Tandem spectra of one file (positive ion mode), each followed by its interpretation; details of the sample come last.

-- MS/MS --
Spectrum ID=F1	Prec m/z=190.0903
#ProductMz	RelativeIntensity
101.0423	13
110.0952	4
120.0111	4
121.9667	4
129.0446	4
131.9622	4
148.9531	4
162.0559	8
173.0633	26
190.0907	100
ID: C8H16NO2S+; most likely C8H15NO2S as [M+H]+. No structure assigned. Retention time: 186 s.

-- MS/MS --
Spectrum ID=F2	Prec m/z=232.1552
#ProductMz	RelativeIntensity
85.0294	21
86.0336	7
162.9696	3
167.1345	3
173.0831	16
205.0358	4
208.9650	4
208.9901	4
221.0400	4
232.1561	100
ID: Composition C11H22NO4+; not identified further. Retention time: 118 s.

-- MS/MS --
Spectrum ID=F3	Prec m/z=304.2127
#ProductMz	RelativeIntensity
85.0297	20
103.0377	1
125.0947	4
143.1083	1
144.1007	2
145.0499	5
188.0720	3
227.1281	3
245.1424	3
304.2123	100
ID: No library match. Tentative formulas, best first: C15H30NO5+, score 0.42. Low-mass fragments fit 85.0297 C4H5O2+. Retention time: 237 s.

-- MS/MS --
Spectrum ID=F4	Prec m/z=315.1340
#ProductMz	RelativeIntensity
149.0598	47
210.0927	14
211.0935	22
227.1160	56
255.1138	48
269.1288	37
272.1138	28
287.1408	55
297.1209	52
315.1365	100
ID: C17H19N2O4+; most likely C17H18N2O4 as [M+H]+. No structure assigned. Retention time: 290 s.

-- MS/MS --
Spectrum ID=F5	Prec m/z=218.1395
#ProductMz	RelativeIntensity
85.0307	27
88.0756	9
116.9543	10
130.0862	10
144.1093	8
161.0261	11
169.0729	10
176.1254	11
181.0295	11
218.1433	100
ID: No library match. No confident formula. Low-mass fragments fit 88.0756 C4H10NO+. Retention time: 24 s.

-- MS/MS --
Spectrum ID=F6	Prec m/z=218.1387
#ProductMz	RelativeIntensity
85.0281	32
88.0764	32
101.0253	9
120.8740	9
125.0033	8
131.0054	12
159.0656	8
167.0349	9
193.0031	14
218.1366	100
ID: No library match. No confident formula. Mass differences fit C3H9N to 159.0656. Low-mass fragments fit 88.0764 C4H10NO+, 85.0281 C4H5O2+. Retention time: 36 s.

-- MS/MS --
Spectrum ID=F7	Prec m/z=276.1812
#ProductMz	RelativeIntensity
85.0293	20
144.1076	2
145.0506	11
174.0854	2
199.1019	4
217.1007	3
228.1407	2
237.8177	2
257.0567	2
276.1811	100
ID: Tentative composition C13H26NO5+. Estimated probability 0.80. Retention time: 162 s.
Fragment ions: 276.1811: C13H26NO5+ (precursor); 145.0506: C6H9O4+ (C7H17NO lost); 85.0293: C4H5O2+ (C9H21NO3 lost)

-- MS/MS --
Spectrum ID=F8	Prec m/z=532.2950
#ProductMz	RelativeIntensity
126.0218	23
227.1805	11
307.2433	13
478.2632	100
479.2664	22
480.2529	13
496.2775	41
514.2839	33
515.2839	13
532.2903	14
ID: Tentatively CC(CC(O)C(=O)NCCS(=O)(=O)O)C1CCC2C3C(O)CC4CC(O)CCC4(C)C3CC(O)C12C or a related isomer (C26H45NO8S, [M+H]+). Likely class: Steroids and steroid derivatives. Estimated probability 0.50. Retention time: 312 s.
Fragment ions: 532.2903: C26H46NO8S+ (precursor); 514.2839: C26H44NO7S+ (H2O lost); 496.2775: C26H42NO6S+ (2 H2O lost); 478.2632: C26H40NO5S+ (3 H2O lost); 307.2433: C23H31+; 227.1805: C17H23+; 126.0218: C2H8NO3S+
Structure candidates for C26H45NO8S [M+H]+, most likely first: CC(CC(O)C(=O)NCCS(=O)(=O)O)C1CCC2C3C(O)CC4CC(O)CCC4(C)C3CC(O)C12C: 17%; CC(CC(O)C(=O)NCCS(=O)(=O)O)C1CC(O)C2C3C(O)CC4CC(O)CCC4(C)C3CCC12C: 3%; other: 80%

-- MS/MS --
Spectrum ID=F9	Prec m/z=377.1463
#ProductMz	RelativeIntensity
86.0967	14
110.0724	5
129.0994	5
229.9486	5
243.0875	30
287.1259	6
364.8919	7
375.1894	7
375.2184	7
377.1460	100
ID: [M+H]+ of C17H20N4O6; best candidate, uncertain: Riboflavin, Cc1cc2nc3c(=O)[nH]c(=O)nc-3n(CC(O)C(O)C(O)CO)c2cc1C. Likely class: Pteridines and derivatives. Estimated probability 0.56. Retention time: 219 s.
Fragment ions: 377.1460: C17H21N4O6+ (precursor); 110.0724: C5H8N3+; 86.0967: C5H12N+
Structure candidates for C17H20N4O6 [M+H]+, most likely first: Riboflavin, Cc1cc2nc3c(=O)[nH]c(=O)nc-3n(CC(O)C(O)C(O)CO)c2cc1C: 56%; Cc1ccc2c(nc3c(=O)[nH]c(=O)nc-3n2CC(O)C(O)C(O)CO)c1C: 9%; other: 35%

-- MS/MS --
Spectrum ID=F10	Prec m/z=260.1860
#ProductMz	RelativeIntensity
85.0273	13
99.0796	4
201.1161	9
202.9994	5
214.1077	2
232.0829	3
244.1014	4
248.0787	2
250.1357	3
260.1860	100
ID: Composition C13H26NO4+; not identified further. Retention time: 229 s.

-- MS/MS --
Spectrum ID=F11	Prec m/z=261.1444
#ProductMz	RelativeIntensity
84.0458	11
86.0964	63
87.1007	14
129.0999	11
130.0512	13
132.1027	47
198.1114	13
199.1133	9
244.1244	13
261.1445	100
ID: Tentatively gamma-Glutamylleucine, CC(C)CC(NC(=O)CCC(N)C(=O)O)C(=O)O or a related isomer (C11H20N2O5, [M+H]+). Likely class: Carboxylic acids and derivatives. A better scan would help confirm this. Estimated probability 0.53. Retention time: 162 s.
Fragment ions: 261.1445: C11H21N2O5+ (precursor); 132.1027: C6H14NO2+ (C5H7NO3 lost); 130.0512: C5H8NO3+ (C6H13NO2 lost); 86.0964: C5H12N+ (C6H9NO5 lost)
Structure candidates for C11H20N2O5 [M+H]+, most likely first: gamma-Glutamylleucine, CC(C)CC(NC(=O)CCC(N)C(=O)O)C(=O)O: 31%; gamma-Glu-Ile, CCC(C)C(NC(=O)CCC(N)C(=O)O)C(=O)O: 22%; 2-[[(4S)-4-amino-4-carboxybutanoyl]amino]hexanoic acid, CCCCC(NC(=O)CCC(N)C(=O)O)C(=O)O: 7%; other: 40%

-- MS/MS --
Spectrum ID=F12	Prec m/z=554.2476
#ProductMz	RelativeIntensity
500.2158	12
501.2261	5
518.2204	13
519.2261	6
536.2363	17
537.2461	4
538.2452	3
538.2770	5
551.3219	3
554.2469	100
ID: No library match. No confident formula. Mass differences fit H2O to 536.2363, 3 H2O to 500.2158. Retention time: 337 s.

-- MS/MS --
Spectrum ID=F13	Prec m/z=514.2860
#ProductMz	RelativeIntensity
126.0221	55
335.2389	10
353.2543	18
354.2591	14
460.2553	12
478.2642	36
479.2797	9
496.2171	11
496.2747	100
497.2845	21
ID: C26H44NO7S+; most likely C26H43NO7S as [M+H]+. No structure assigned. Likely class: Steroids and steroid derivatives. Estimated probability 0.72. Retention time: 317 s.
Fragment ions: 497.2845: C26H43NO6S+•; 496.2747: C26H42NO6S+ (H2O lost); 478.2642: C26H40NO5S+ (2 H2O lost); 460.2553: C26H38NO4S+ (3 H2O lost); 335.2389: C24H31O+ (C2H13NO6S lost); 126.0221: C2H8NO3S+
Structure candidates for C26H43NO7S [M+H]+, most likely first: 7-oxo-taurodeoxycholate, CC(CCC(=O)NCCS(=O)(=O)O)C1CCC2C3C(=O)CC4CC(O)CCC4(C)C3CC(O)C12C: 19%; CC(CCC(=O)NCCS(=O)(=O)O)C1CCC2C3C(O)CC4CC(O)CCC4(C)C3CC(=O)C12C: 4%; other: 77%

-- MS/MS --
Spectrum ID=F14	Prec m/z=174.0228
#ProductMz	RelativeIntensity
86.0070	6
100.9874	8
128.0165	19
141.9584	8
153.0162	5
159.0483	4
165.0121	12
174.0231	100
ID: C6H8NO3S+; most likely C6H7NO3S as [M+H]+. No structure assigned. Retention time: 146 s.

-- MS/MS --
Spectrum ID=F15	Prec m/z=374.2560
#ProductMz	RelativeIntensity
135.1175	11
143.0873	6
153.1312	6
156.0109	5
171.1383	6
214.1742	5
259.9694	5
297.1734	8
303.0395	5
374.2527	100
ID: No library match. No confident formula. Low-mass fragments fit 135.1175 C10H15+. Retention time: 285 s.

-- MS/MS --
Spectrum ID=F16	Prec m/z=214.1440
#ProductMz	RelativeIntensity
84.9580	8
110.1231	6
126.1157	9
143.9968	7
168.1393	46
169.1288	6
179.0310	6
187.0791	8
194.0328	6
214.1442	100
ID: Tentative composition C11H20NO3+. Retention time: 303 s.

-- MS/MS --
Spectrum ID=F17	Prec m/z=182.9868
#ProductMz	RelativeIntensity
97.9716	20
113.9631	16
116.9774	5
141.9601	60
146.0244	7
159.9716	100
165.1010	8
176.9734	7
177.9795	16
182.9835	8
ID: Reads as inorganic or metal-containing ion. Estimated probability 0.80. Retention time: 110 s.

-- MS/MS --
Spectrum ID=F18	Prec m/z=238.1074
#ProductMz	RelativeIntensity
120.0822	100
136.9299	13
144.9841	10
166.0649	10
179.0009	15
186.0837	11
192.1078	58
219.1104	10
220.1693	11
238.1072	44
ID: Tentative composition C12H16NO4+. Retention time: 239 s.

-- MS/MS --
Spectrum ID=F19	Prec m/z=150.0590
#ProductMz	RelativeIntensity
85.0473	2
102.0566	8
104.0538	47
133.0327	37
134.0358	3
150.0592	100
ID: Likely Methionine, CSCCC(N)C(=O)O (C5H11NO2S, [M+H]+). Likely class: Carboxylic acids and derivatives. A better scan would help confirm this. Estimated probability 0.84. Retention time: 20 s.
Fragment ions: 150.0592: C5H12NO2S+ (precursor); 133.0327: C5H9O2S+ (NH3 lost); 104.0538: C4H10NS+ (CH2O2 lost)
Structure candidates for C5H11NO2S [M+H]+, most likely first: Methionine, CSCCC(N)C(=O)O: 84%; other: 16%

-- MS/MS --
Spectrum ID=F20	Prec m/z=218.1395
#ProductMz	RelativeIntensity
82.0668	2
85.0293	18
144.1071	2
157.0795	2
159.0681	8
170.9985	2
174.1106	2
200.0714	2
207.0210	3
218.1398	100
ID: Composition C10H20NO4+; not identified further. Retention time: 45 s.

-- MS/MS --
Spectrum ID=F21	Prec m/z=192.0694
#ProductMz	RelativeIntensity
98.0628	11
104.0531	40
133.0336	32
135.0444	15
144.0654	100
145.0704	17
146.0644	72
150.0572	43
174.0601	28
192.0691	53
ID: [M+H]+ of C7H13NO3S; best candidate, uncertain: N-acetyl-dl-methionine, CSCCC(NC(C)=O)C(=O)O. This spectrum alone may not be enough to confirm it. Estimated probability 0.65. Retention time: 160 s.
Fragment ions: 192.0691: C7H14NO3S+ (precursor); 174.0601: C7H12NO2S+ (H2O lost); 146.0644: C6H12NOS+ (CH2O2 lost); 144.0654: C6H10NO3+ (CH4S lost); 104.0531: C4H10NS+ (C3H4O3 lost)
Structure candidates for C7H13NO3S [M+H]+, most likely first: N-acetyl-dl-methionine, CSCCC(NC(C)=O)C(=O)O: 65%; other: 35%

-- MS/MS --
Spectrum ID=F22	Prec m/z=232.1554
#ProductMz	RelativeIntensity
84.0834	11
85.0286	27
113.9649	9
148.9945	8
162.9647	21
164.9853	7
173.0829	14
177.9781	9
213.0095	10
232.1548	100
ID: Tentative composition C11H22NO4+. Retention time: 65 s.

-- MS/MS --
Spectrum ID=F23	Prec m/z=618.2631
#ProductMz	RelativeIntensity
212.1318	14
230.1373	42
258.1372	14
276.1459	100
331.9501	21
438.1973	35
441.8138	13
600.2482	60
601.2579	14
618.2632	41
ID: Composition C24H44NO17+; not identified further. A better scan would help confirm this. Retention time: 107 s.

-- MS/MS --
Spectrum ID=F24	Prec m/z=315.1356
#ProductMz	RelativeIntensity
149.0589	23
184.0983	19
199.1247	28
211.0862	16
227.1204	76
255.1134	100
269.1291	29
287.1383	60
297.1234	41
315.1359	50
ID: Tentatively C=CC1=C(C)C(=O)NC1=Cc1[nH]c(C=O)c(CCC(=O)O)c1C or a related isomer (C17H18N2O4, [M+H]+). Likely class: Tetrapyrroles and derivatives. Estimated probability 0.51. Retention time: 300 s.
Fragment ions: 315.1359: C17H19N2O4+ (precursor); 297.1234: C17H17N2O3+ (H2O lost); 269.1291: C16H17N2O2+ (CH2O2 lost); 255.1134: C15H15N2O2+ (C2H4O2 lost); 199.1247: C13H15N2+ (C4H4O4 lost); 184.0983: C9H14NO3+ (C8H5NO lost)
Structure candidates for C17H18N2O4 [M+H]+, most likely first: C=CC1=C(C)C(=O)NC1=Cc1[nH]c(C=O)c(CCC(=O)O)c1C: 41%; C=CC1=C(C)C(=Cc2[nH]c(C=O)c(CCC(=O)O)c2C)NC1=O: 23%; other: 36%

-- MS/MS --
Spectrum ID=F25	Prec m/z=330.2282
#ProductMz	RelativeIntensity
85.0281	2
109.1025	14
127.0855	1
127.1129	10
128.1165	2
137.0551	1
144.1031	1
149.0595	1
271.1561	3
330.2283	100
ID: Tentative composition C17H32NO5+. A better scan would help confirm this. Estimated probability 0.88. Retention time: 278 s.
Fragment ions: 330.2283: C17H32NO5+ (precursor); 271.1561: C14H23O5+ (C3H9N lost); 149.0595: C9H9O2+ (C8H23NO3 lost); 144.1031: C7H14NO2+ (C10H18O3 lost); 127.1129: C8H15O+; 109.1025: C8H13+; 85.0281: C4H5O2+

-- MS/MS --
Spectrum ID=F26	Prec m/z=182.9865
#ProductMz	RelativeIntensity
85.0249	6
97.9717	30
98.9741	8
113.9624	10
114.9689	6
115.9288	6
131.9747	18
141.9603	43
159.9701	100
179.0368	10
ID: Reads as inorganic or metal-containing ion. Estimated probability 0.80. Retention time: 142 s.

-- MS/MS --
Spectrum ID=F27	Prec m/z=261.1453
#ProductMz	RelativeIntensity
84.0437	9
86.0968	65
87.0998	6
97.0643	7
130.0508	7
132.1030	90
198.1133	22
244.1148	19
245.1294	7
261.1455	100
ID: Tentatively 2-[[(4S)-4-amino-4-carboxybutanoyl]amino]hexanoic acid, CCCCC(NC(=O)CCC(N)C(=O)O)C(=O)O or a related isomer (C11H20N2O5, [M+H]+). Likely class: Carboxylic acids and derivatives. Estimated probability 0.51. Retention time: 163 s.
Fragment ions: 261.1455: C11H21N2O5+ (precursor); 198.1133: C10H16NO3+ (CH5NO2 lost); 132.1030: C6H14NO2+ (C5H7NO3 lost); 130.0508: C5H8NO3+ (C6H13NO2 lost); 97.0643: C6H9O+ (C5H12N2O4 lost); 86.0968: C5H12N+ (C6H9NO5 lost)
Structure candidates for C11H20N2O5 [M+H]+, most likely first: gamma-Glutamylleucine, CC(C)CC(NC(=O)CCC(N)C(=O)O)C(=O)O: 30%; gamma-Glu-Ile, CCC(C)C(NC(=O)CCC(N)C(=O)O)C(=O)O: 15%; 2-[[(4S)-4-amino-4-carboxybutanoyl]amino]hexanoic acid, CCCCC(NC(=O)CCC(N)C(=O)O)C(=O)O: 8%; other: 47%

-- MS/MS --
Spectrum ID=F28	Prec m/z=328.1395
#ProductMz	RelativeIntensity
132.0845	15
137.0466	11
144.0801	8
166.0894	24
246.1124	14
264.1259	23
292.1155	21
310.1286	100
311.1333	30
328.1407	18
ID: Tentatively O=CC(NC(Cc1ccccc1)C(=O)O)C(O)C(O)C(O)CO or a related isomer (C15H21NO7, [M+H]+). Retention time: 64 s.

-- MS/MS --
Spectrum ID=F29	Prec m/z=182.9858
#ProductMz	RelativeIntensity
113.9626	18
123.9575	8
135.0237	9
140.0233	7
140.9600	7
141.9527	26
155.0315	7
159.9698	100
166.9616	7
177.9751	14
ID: Reads as inorganic or metal-containing ion. A better scan would help confirm this. Estimated probability 0.78. Retention time: 111 s.

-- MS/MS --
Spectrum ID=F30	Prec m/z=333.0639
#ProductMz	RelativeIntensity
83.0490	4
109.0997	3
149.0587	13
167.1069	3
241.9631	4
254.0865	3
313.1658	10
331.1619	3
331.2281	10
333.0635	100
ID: Composition C12H14N4NaO4S+; not identified further. This ion alone may not settle the call. Retention time: 284 s.

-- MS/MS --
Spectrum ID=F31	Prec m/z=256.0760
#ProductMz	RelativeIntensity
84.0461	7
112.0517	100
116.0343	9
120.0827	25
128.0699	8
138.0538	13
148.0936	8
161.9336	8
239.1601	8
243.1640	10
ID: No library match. Tentative formulas, best first: C10H14N3O3S+, score 0.52. If right, neutral C10H13N3O3S, [M+H]+. If C10H14N3O3S+: assigned ions: 116.0343 C4H6NO3+, 112.0517 C4H6N3O+. Retention time: 156 s.

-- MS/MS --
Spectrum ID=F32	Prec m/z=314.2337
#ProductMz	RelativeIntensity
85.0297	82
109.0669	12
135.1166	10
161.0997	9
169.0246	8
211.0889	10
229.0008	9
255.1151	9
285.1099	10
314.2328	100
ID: Tentative composition C17H32NO4+. Likely class: Fatty Acyls. Estimated probability 0.58. Retention time: 337 s.
Fragment ions: 314.2328: C17H32NO4+ (precursor); 135.1166: C10H15+ (C7H17NO4 lost); 85.0297: C4H5O2+

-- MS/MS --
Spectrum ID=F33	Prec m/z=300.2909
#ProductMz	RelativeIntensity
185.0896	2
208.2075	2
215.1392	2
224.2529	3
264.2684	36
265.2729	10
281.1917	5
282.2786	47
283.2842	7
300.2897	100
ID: Composition C18H38NO2+; not identified further. A better scan would help confirm this. Retention time: 358 s.

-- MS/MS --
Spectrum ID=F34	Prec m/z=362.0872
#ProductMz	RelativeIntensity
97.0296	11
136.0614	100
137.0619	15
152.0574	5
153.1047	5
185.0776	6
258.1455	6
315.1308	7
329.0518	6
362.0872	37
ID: C11H17N5O7P+; most likely C11H16N5O7P as [M+H]+. No structure assigned. Estimated probability 0.93. Retention time: 53 s.
Fragment ions: 362.0872: C11H17N5O7P+ (precursor); 152.0574: C5H6N5O+; 136.0614: C4H10NO4+; 97.0296: C5H5O2+
Structure candidates for C11H16N5O7P [M+H]+, most likely first: COP(=O)(O)OCC1OC(n2cnc3c(N)ncnc32)C(O)C1O: 16%; other: 84%

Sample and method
Sample origin: Mus musculus
Acquired on: Bruker impact HD (Q-TOF)
Material: placenta
Time: embryonic day 17.5
Data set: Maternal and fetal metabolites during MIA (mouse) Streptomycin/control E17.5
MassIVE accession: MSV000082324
